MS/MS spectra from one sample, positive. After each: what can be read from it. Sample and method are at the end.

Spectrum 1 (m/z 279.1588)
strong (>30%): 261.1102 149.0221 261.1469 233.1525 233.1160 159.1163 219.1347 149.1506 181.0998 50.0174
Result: Composition C16H23O4+; not identified further. Eluted at 14.8 min.
Assigned peaks: 261.1469 = C16H21O3+ loss of H2O; 233.1525 = C15H21O2+ loss of CH2O2; 233.1160 = C14H17O3+ loss of C2H6O; 181.0998 = C14H13+ loss of C2H10O4; 159.1163 = C12H15+; 149.0221 = C8H5O3+

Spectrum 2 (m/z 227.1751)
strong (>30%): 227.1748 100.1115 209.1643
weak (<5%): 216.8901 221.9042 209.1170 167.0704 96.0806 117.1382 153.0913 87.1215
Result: Ion C12H23N2O2+, likely [M+H]+ of C12H22N2O2; structure open. A better scan would help confirm this. Eluted at 14.8 min.
Assigned peaks: 227.1748 = C12H23N2O2+ precursor; 209.1643 = C12H21N2O+ loss of H2O; 100.1115 = C6H14N+; 96.0806 = C6H10N+

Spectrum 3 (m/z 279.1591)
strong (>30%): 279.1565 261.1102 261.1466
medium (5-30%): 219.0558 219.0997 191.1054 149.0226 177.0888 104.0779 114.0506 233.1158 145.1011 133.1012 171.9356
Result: Ion C16H23O4+, likely [M+H]+ of C16H22O4; structure open. Eluted at 14.8 min.

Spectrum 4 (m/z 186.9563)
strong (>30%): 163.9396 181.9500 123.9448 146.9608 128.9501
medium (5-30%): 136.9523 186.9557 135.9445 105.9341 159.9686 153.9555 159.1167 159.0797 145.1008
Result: Likely inorganic or metal-containing ion. Eluted at 14.8 min.

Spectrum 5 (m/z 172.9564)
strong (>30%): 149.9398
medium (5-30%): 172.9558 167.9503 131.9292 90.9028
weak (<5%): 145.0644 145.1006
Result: Likely inorganic or metal-containing ion. Eluted at 14.9 min.

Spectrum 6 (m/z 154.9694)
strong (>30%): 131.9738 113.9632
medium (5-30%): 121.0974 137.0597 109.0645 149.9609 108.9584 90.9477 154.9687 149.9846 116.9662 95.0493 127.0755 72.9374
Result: Likely inorganic or metal-containing ion. Eluted at 14.9 min.

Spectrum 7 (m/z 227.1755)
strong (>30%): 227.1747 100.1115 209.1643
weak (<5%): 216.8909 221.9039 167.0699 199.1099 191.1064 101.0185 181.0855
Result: Ion C12H23N2O2+, likely [M+H]+ of C12H22N2O2; structure open. Eluted at 14.9 min.
Structure candidates for C12H22N2O2 [M+H]+, most likely first: 1,8-diazacyclotetradecane-2,7-dione, O=C1CCCCC(=O)NCCCCCCN1: 0.42; other: 0.58
Assigned peaks: 227.1747 = C12H23N2O2+ precursor; 209.1643 = C12H21N2O+ loss of H2O; 100.1115 = C6H14N+

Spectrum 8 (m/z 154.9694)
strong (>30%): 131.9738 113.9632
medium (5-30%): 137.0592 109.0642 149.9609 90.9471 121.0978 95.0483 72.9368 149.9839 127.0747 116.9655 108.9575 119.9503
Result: Likely inorganic or metal-containing ion. Eluted at 15.0 min.

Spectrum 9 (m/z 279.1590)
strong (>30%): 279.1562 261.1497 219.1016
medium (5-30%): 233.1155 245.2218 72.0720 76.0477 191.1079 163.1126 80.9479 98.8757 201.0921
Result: Tentative composition C16H23O4+. Eluted at 15.0 min.

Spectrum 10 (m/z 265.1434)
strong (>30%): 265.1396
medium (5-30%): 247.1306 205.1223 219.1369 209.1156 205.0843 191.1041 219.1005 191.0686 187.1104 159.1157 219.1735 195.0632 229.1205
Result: Neutral losses: 2 H2O to 229.1205, CH2O2 to 219.1369, C2H6O to 219.1005, C2H4O2 to 205.1223. Eluted at 15.0 min.

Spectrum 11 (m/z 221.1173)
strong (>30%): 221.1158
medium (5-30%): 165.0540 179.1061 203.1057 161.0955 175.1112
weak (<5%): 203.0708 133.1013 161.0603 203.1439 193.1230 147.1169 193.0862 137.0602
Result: Ion C13H17O3+, likely [M+H]+ of C13H16O3; structure open. Eluted at 15.1 min.
Assigned peaks: 221.1158 = C13H17O3+ precursor; 203.1057 = C13H15O2+ loss of H2O; 193.0862 = C11H13O3+ loss of C2H4; 179.1061 = C11H15O2+ loss of C2H2O; 175.1112 = C12H15O+ loss of CH2O2; 165.0540 = C9H9O3+ loss of C4H8; 161.0955 = C11H13O+ loss of C2H4O2; 147.1169 = C11H15+ loss of C2H2O3; 137.0602 = C8H9O2+ loss of C5H8O; 133.1013 = C10H13+ loss of C3H4O3

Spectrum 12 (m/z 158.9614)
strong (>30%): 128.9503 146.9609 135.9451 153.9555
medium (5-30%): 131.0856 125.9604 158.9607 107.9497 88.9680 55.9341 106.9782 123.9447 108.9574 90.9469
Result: Likely inorganic or metal-containing ion. Eluted at 15.1 min.

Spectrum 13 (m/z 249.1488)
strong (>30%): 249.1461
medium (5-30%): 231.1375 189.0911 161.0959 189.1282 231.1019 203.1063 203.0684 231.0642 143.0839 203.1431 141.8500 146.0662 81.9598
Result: Composition C15H21O3+; not identified further. Eluted at 15.2 min.

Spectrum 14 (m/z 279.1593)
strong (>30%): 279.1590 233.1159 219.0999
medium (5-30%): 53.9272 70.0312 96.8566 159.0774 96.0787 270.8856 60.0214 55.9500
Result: Tentative composition C16H23O4+. Eluted at 15.2 min.

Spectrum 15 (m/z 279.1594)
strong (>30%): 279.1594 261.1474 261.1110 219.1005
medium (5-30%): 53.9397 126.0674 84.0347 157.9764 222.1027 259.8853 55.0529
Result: Tentative composition C16H23O4+. Eluted at 15.2 min.

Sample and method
Source given for the study: environmental samples
Acquired on: LTQ Orbitrap Elite
Site: Imperial Beach
Material: seawater or river water
Setting: surf zone
Latitude and longitude as deposited: 32.58 N, 117.13 W
Method: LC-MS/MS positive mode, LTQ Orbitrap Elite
Extract: PPL solid-phase extraction
Project: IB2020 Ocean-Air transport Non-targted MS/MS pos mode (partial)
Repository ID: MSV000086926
